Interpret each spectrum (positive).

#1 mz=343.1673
105.0331 361 C7H5O+
106.0398 52
107.0377 62
109.0340 50
119.0880 57
129.0743 52
145.0205 52
151.1096 50 C10H15O+ loss of C9H8N2O3
155.0652 50
163.0756 999 C10H11O2+ loss of C9H12N2O2
164.0790 218
181.0517 93
189.0398 52
199.1115 62 C14H15O+ loss of C5H8N2O3
218.0730 52
222.1317 52
227.1259 57 C12H19O4+ loss of C7H4N2
285.0744 83
287.0180 57
293.2146 55
294.1180 57
302.0508 55
305.1750 52
311.1885 74
323.1749 55
325.0895 88
325.1919 52
341.1631 69
What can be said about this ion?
Best ion formula, uncertain: C19H23N2O4+. Elutes at 204 s.

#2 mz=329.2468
105.0331 389 C7H5O+
109.0676 104
119.0866 96 C9H11+
131.0969 81
135.0833 81
137.0616 107
139.0519 85 C11H7+ loss of C11H26O2
149.0598 999 C9H9O2+ loss of C13H24
149.0877 81
157.1214 96 C9H17O2+ loss of C13H16
163.0762 92 C10H11O2+ loss of C12H22
188.1183 100
193.1256 92
195.1419 85
211.1364 133
214.1068 92
227.1377 92
237.1030 89
239.1156 89
267.1017 92
275.1698 122
275.1992 141 C18H27O2+ loss of C4H6
277.2234 85
285.2790 85
293.2106 174
294.2122 85
295.2253 159
313.2409 92
Identity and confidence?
Best ion formula, uncertain: C22H33O2+. Elutes at 263 s.

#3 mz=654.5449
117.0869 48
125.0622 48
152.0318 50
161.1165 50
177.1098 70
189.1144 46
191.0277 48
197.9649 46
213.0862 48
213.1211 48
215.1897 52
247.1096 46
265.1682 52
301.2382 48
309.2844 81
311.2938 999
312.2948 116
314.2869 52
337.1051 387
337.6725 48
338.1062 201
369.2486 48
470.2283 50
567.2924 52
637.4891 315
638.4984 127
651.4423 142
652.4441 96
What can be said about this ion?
Best ion formula, uncertain: C42H72NO4+. Another ion of the same compound would help confirm this. Elutes at 492 s.

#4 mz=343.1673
105.0328 804 C7H5O+
107.0357 63
107.0542 72
115.9435 54
123.0431 54 C7H7O2+
129.1014 69 C6H13N2O+
144.1361 57
147.0448 66 C9H7O2+ loss of C10H16N2O2
149.1340 69
163.0758 999 C10H11O2+ loss of C9H12N2O2
164.0759 323
181.0495 63 C9H9O4+ loss of C10H14N2
183.1290 63
189.1207 57 C8H17N2O3+ loss of C11H6O
199.0667 77
201.0605 72
203.0317 72 C11H7O4+ loss of C8H16N2
224.9886 69
250.0729 72
251.0643 69
252.1302 63
267.0695 69
281.0706 66
291.0404 57
292.0691 74
298.1761 74
318.1077 63
325.0865 60
What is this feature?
Best ion formula, uncertain: C19H23N2O4+. Elutes at 145 s.

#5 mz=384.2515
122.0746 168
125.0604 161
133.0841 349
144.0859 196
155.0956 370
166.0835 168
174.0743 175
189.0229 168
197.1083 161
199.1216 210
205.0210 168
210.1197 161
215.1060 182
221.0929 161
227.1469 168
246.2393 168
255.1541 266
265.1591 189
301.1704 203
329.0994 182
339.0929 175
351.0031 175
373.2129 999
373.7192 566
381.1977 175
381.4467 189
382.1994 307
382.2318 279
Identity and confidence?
Best ion formula, uncertain: C22H35NNaO3+. Another ion of the same compound would help confirm this. Elutes at 186 s.

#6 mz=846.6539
123.0447 79 C7H7O2+
125.0999 79
133.0840 91 C6H13O3+
137.1332 91 C10H17+
146.0897 107
177.1138 91
191.1100 115
237.9509 83
277.0966 83
283.2627 999 C18H35O2+
284.2663 357
285.2732 83
352.8776 91
365.1364 206
384.0043 87
467.2637 131
534.2233 91
555.3885 95
589.3761 107 C27H57O13+
632.7072 99
663.5713 83 C38H79O8+ loss of C5H13NO6
663.6481 83
671.4357 83
691.9136 83
726.5073 83
806.9849 99
829.5954 186
843.5601 119
Annotation?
Best ion formula, uncertain: C43H92NO14+. A better scan would help confirm this. Elutes at 450 s.
Structure candidates for C43H88O14 [M+NH4]+, most likely first: CCCCOC(C)COC(C)COC(C)COC(C)COC(C)COC(C)COC(C)COC(C)COC(C)COC(C)COC(C)COC(C)COC(C)CO: 0.14; CCCCOCC(C)OCC(C)OCC(C)OCC(C)OCC(C)OCC(C)OCC(C)OCC(C)OCC(C)OCC(C)OCC(C)OCC(C)OCC(C)O (in silico): 0.05; not listed: 0.81

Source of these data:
Species: Homo sapiens
Instrument: maXis
Material: skin swab
Project: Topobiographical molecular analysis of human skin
